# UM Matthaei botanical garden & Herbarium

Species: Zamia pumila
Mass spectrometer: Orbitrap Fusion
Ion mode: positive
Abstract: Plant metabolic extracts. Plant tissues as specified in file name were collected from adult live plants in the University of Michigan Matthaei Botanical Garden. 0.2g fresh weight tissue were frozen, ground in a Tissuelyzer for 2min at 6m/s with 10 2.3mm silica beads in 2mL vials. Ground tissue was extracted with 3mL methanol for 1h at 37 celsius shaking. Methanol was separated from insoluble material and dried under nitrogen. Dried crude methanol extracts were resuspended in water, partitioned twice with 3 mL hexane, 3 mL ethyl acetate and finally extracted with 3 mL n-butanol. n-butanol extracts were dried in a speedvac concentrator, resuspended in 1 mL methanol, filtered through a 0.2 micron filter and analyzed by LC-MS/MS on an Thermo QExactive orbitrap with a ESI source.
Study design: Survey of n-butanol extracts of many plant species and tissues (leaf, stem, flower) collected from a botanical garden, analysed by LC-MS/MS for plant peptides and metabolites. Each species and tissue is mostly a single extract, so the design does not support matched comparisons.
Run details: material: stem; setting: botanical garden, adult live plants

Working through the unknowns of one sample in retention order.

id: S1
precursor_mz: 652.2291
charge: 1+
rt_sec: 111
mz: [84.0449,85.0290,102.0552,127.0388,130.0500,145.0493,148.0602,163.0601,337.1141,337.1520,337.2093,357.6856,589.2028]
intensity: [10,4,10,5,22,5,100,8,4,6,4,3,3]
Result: Tentative formulas, best first: C23H42NO20+ (91% of fragment height). Under C23H42NO20+: main product ions: 163.0601 C6H11O5+, 148.0602 C5H10NO4+, 145.0493 C6H9O4+, 130.0500 C5H8NO3+, 127.0388 C6H7O3+, 102.0552 C4H8NO2+, 85.0290 C4H5O2+, 84.0449 C4H6NO+.

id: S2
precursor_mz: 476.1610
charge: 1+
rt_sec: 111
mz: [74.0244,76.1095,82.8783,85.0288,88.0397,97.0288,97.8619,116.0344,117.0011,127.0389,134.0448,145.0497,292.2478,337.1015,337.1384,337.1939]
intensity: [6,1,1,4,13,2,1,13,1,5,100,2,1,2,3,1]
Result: Composition C16H30NO15+; not identified further. This scan alone may not settle the call.
Peak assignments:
- 127.0389 C6H7O3+

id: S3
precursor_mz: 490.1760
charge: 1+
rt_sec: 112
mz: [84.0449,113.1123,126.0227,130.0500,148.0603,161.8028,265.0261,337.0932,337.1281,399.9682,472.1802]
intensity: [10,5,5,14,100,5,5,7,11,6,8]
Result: Composition C17H32NO15+; not identified further. Class: Organooxygen compounds. This scan alone may not settle the call.

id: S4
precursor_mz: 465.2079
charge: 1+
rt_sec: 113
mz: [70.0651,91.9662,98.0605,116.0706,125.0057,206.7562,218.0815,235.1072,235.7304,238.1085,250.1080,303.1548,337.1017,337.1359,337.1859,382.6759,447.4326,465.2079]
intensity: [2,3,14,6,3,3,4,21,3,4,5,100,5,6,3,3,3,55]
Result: Tentatively COC1=C(NC(CCC(N)=O)COC2OC(CO)C(O)C(O)C2O)CC(O)(CO)CC1=O or a related isomer (C19H32N2O11, [M+H]+).
Peak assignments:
- 98.0605 C5H8NO+
- 116.0706 C5H10NO2+
- 235.1072 C12H15N2O3+
- 250.1080 C13H16NO4+
- 303.1548 C13H23N2O6+ (C6H10O5 lost)
- 465.2079 C19H33N2O11+ precursor
Structure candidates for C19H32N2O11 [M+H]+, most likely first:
- COC1=C(NC(CCC(N)=O)COC2OC(CO)C(O)C(O)C2O)CC(O)(CO)CC1=O (38%)
- COC1=C(NC(CCC(N)=O)COC2C(CO)OC(O)C(O)C2O)CC(O)(CO)CC1=O (18%)
- COC1=C(NC(CO)CCC(N)=O)CC(CO)(OC2C(CO)OC(O)C(O)C2O)CC1=O (3%)
- none of these (41%)

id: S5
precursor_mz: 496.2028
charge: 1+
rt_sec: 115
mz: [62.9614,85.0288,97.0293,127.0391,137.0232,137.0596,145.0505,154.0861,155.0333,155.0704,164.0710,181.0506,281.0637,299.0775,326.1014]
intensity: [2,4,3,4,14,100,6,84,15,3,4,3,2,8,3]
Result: Ion formula probably C20H34NO13+. This scan alone may not settle the call.
Peak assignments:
- 85.0288 C4H5O2+
- 137.0232 C7H5O3+
- 137.0596 C8H9O2+
- 145.0505 C6H9O4+
- 154.0861 C8H12NO2+
- 155.0333 C7H7O4+

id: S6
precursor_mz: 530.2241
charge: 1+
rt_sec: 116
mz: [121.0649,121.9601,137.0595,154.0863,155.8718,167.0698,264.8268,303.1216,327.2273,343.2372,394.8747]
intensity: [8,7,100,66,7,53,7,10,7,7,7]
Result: Composition C24H36NO12+; not identified further. This scan alone may not settle the call.
Peak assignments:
- 121.0649 C8H9O+
- 137.0595 C8H9O2+
- 154.0863 C8H12NO2+
- 167.0698 C9H11O3+
- 303.1216 C17H19O5+

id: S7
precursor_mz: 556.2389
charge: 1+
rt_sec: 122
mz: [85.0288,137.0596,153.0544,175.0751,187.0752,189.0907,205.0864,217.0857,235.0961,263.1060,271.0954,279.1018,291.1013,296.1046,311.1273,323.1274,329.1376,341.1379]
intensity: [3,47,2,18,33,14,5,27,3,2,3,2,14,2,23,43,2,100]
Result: Composition C26H38NO12+; not identified further. Some main peaks are unassigned, so the spectrum may be mixed.

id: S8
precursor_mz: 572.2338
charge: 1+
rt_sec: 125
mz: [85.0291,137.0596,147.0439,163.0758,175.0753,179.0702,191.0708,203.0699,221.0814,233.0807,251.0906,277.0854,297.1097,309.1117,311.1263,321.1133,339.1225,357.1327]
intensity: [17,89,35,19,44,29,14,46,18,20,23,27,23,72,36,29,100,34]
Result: C26H38NO13+; most likely C26H34O13 as [M+NH4]+. No structure assigned. Class: Lignan glycosides.
Peak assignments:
- 85.0291 C4H5O2+
- 137.0596 C8H9O2+
- 147.0439 C9H7O2+
- 163.0758 C10H11O2+
- 175.0753 C11H11O2+
- 179.0702 C10H11O3+
- 191.0708 C11H11O3+
- 203.0699 C12H11O3+
- 221.0814 C12H13O4+
- 233.0807 C13H13O4+
- 251.0906 C13H15O5+
- 277.0854 C18H13O3+
- 309.1117 C19H17O4+

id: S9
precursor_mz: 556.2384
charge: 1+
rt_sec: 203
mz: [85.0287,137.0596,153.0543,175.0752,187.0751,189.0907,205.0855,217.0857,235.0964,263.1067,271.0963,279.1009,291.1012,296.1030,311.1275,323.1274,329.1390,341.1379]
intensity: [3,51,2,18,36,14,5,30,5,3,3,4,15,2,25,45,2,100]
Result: Composition C26H38NO12+; not identified further. Some main peaks are unassigned, so the spectrum may be mixed.

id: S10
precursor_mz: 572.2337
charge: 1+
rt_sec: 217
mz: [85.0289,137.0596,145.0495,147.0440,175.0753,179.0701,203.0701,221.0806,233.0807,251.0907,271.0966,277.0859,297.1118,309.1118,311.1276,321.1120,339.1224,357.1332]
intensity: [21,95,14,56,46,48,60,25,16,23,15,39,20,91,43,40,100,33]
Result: C26H38NO13+; most likely C26H34O13 as [M+NH4]+. No structure assigned. Class: Lignan glycosides.
Peak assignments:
- 85.0289 C4H5O2+
- 137.0596 C8H9O2+
- 145.0495 C6H9O4+
- 147.0440 C9H7O2+
- 175.0753 C11H11O2+
- 179.0701 C10H11O3+
- 203.0701 C12H11O3+
- 221.0806 C12H13O4+
- 233.0807 C13H13O4+
- 251.0907 C13H15O5+
- 271.0966 C16H15O4+
- 277.0859 C18H13O3+
- 297.1118 C18H17O4+
- 309.1118 C19H17O4+
- 311.1276 C19H19O4+

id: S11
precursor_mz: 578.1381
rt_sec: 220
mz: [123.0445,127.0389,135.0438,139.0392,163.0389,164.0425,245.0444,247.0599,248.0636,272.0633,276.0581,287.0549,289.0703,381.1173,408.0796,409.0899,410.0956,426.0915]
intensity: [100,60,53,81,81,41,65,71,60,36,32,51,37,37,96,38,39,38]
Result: By mass alone: 139.0392 C7H7O3+, 123.0445 C7H7O2+.

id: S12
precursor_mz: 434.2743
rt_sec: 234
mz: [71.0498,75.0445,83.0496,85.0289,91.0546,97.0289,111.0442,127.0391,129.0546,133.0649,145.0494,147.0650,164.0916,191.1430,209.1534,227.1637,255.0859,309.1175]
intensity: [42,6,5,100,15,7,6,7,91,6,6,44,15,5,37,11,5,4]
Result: C21H40NO8+; most likely C21H36O8 as [M+NH4]+. No structure assigned. This scan alone may not settle the call.
Peak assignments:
- 71.0498 C4H7O+
- 75.0445 C3H7O2+
- 83.0496 C5H7O+
- 85.0289 C4H5O2+
- 91.0546 C7H7+
- 97.0289 C5H5O2+
- 111.0442 C6H7O2+
- 127.0391 C6H7O3+
- 129.0546 C6H9O3+
- 133.0649 C9H9O+
- 145.0494 C6H9O4+
- 147.0650 C6H11O4+
- 164.0916 C6H14NO4+
- 191.1430 C13H19O+
- 209.1534 C13H21O2+
- 227.1637 C13H23O3+

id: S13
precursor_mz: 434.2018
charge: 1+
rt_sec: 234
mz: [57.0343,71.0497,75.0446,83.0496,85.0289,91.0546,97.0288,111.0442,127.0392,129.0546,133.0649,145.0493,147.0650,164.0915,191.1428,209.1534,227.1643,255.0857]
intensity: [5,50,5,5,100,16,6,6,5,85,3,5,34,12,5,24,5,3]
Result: Tentatively CC1OC(OC2C(OCc3ccccc3)OC(CO)C(O)C2O)C(O)C(O)C1O or a related isomer (C19H28O10, [M+NH4]+). Class: Organooxygen compounds.
Peak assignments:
- 57.0343 C3H5O+
- 71.0497 C4H7O+
- 75.0446 C3H7O2+
- 83.0496 C5H7O+
- 85.0289 C4H5O2+
- 91.0546 C7H7+
- 97.0288 C5H5O2+
- 111.0442 C6H7O2+
- 127.0392 C6H7O3+
- 129.0546 C6H9O3+
- 145.0493 C6H9O4+
- 147.0650 C6H11O4+
- 164.0915 C6H14NO4+
- 191.1428 C13H19O+
- 209.1534 C13H21O2+
- 227.1643 C13H23O3+
Structure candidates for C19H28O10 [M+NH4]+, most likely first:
- hydrangeifolin I, CC1OC(OCC2OC(OCc3ccccc3)C(O)C(O)C2O)C(O)C(O)C1O (15%)
- CC1OC(OC2C(OCc3ccccc3)OC(CO)C(O)C2O)C(O)C(O)C1O (12%)
- none of these (73%)

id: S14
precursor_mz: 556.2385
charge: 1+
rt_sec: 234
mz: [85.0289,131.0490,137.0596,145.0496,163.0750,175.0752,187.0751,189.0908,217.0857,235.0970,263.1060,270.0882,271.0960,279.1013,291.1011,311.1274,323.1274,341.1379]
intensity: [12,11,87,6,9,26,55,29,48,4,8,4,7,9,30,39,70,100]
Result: Composition C26H38NO12+; not identified further. Class: Lignan glycosides.
Peak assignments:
- 85.0289 C4H5O2+
- 131.0490 C9H7O+
- 137.0596 C8H9O2+
- 145.0496 C6H9O4+
- 163.0750 C10H11O2+
- 175.0752 C11H11O2+
- 187.0751 C12H11O2+
- 189.0908 C12H13O2+
- 217.0857 C13H13O3+
- 263.1060 C18H15O2+
- 271.0960 C16H15O4+
- 279.1013 C18H15O3+
- 291.1011 C19H15O3+

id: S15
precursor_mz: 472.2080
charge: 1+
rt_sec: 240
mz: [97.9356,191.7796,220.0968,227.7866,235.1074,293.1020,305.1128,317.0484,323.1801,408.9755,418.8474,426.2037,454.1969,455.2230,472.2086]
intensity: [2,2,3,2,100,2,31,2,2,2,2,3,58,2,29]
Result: Ion formula probably C24H30N3O7+.
Peak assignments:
- 235.1074 C12H15N2O3+
- 305.1128 C15H17N2O5+ (C9H13NO2 lost)
- 454.1969 C24H28N3O6+ (H2O lost)
- 472.2086 C24H30N3O7+ precursor
Structure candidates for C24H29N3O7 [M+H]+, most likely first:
- NC1=NC(=O)C2C(CCC(CCc3ccc(C(=O)CC(CCC(=O)O)C(=O)O)cc3)N2C=O)C1 (13%)
- none of these (87%)
